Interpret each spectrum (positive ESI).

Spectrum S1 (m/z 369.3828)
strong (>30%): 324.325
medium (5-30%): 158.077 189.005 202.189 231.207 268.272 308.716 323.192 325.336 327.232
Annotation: C23H49N2O+; most likely C23H48N2O as [M+H]+. No structure assigned. Confidence 0.80. Retention 500 s.
Fragment ions: 324.325: C21H42NO+ (C2H7N lost)
Candidates for C23H48N2O [M+H]+, with the chance of each: Stearamidopropyl dimethylamine, CCCCCCCCCCCCCCCCCC(=O)NCCCN(C)C 39% | N-[3-(dimethylamino)propyl]-16-methylheptadecanamide, CC(C)CCCCCCCCCCCCCCC(=O)NCCCN(C)C 14% | N-[1-(dimethylamino)propan-2-yl]octadecanamide, CCCCCCCCCCCCCCCCCC(=O)NC(C)CN(C)C 4% | not listed 43%

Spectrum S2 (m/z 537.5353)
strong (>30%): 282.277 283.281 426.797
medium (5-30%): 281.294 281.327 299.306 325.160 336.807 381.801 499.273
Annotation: Tentative composition C34H69N2O2+. Much of the strong signal is not assigned to this ion. Retention 638 s.

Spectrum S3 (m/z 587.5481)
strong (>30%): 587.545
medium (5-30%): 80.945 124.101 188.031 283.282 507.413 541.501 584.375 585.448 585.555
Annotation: Tentative composition C36H72N2NaO2+. Another ion of the same compound would help confirm this. Retention 640 s.

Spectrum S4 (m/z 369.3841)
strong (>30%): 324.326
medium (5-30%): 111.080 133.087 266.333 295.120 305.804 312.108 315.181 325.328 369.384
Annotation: C23H49N2O+; most likely C23H48N2O as [M+H]+. No structure assigned. Confidence 0.85. Retention 482 s.
Fragment ions: 369.384: C23H49N2O+ precursor | 324.326: C21H42NO+ (C2H7N lost) | 111.080: C7H11O+
Candidates for C23H48N2O [M+H]+, with the chance of each: Stearamidopropyl dimethylamine, CCCCCCCCCCCCCCCCCC(=O)NCCCN(C)C 46% | N-[3-(dimethylamino)propyl]-16-methylheptadecanamide, CC(C)CCCCCCCCCCCCCCC(=O)NCCCN(C)C 12% | not listed 42%

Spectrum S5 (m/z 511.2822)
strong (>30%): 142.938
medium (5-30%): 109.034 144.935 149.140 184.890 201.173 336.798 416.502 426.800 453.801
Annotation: Fragments with one fitting formula: 149.140 C5H17N4O+. Formula: undetermined. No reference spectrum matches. Retention 635 s.

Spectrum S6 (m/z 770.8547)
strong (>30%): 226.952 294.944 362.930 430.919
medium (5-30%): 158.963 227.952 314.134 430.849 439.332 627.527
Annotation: Probably not a sample metabolite as such: salt cluster ion, C11H7O18F6Na10+. This scan alone may not settle the call. Confidence 0.84. Retention 794 s.

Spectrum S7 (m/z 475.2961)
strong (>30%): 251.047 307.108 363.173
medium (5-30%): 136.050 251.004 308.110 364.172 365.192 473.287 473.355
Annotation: Tentative composition C28H44O4P+. Likely class: Organic phosphoric acids and derivatives. Confidence 0.79. Retention 520 s.
Fragment ions: 363.173: C20H28O4P+ | 307.108: C16H20O4P+ | 251.047: C12H12O4P+
Candidates for C28H43O4P [M+H]+, with the chance of each: CC(C)(C)CC(C)(C)c1ccc(OP(=O)(O)Oc2ccc(C(C)(C)CC(C)(C)C)cc2)cc1 15% | bis(2,4-ditert-butylphenyl) hydrogen phosphate, CC(C)(C)c1ccc(OP(=O)(O)Oc2ccc(C(C)(C)C)cc2C(C)(C)C)c(C(C)(C)C)c1 6% | bis(4-tert-butylphenyl) 2-ethylhexyl phosphate, CCCCC(CC)COP(=O)(Oc1ccc(C(C)(C)C)cc1)Oc1ccc(C(C)(C)C)cc1 5% | bis(4-octylphenyl) hydrogen phosphate, CCCCCCCCc1ccc(OP(=O)(O)Oc2ccc(CCCCCCCC)cc2)cc1 4% | not listed 70%

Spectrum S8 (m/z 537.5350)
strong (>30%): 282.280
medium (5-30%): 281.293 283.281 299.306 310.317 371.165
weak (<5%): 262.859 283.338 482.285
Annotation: C34H69N2O2+; most likely C34H68N2O2 as [M+H]+. No structure assigned. Confidence 0.83. Retention 646 s.
Fragment ions: 299.306: C18H39N2O+ | 282.280: C18H36NO+
Candidates for C34H68N2O2 [M+H]+, with the chance of each: N-[2-(hexadecanoylamino)ethyl]hexadecanamide, CCCCCCCCCCCCCCCC(=O)NCCNC(=O)CCCCCCCCCCCCCCC 38% | 2-hexyl-N-[2-(2-hexyldecanoylamino)ethyl]decanamide, CCCCCCCCC(CCCCCC)C(=O)NCCNC(=O)C(CCCCCC)CCCCCCCC 4% | not listed 58%

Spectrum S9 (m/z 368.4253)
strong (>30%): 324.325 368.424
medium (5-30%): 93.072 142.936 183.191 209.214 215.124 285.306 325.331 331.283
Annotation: Tentative composition C25H54N+. This scan alone may not settle the call. Much of the strong signal is not assigned to this ion. Retention 628 s.

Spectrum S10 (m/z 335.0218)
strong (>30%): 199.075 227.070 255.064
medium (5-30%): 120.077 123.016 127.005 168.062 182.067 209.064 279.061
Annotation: Tentative composition C15H11O7S+. Much of the strong signal is not assigned to this ion. Retention 239 s.

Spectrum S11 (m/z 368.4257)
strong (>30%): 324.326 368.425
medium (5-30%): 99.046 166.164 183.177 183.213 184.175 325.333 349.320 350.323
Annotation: Tentative composition C25H54N+. This scan alone may not settle the call. Much of the strong signal is not assigned to this ion. Retention 596 s.

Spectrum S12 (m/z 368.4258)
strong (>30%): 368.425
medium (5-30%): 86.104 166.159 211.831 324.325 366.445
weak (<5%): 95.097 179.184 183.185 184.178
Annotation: Tentative composition C25H54N+. This scan alone may not settle the call. Retention 784 s.

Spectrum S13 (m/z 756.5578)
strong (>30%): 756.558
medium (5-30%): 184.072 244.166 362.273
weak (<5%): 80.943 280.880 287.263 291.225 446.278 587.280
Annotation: Tentative composition C42H79NO8P+. This scan alone may not settle the call. Retention 613 s.

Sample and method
Organism or sample type: Mus musculus
MS platform: maXis
Extract: ethanol-water (9:1)
Health: healthy
Genotype: germ free
Method: extraction ethanol-water (9:1); C18 positive ESI
Sex: female
Project: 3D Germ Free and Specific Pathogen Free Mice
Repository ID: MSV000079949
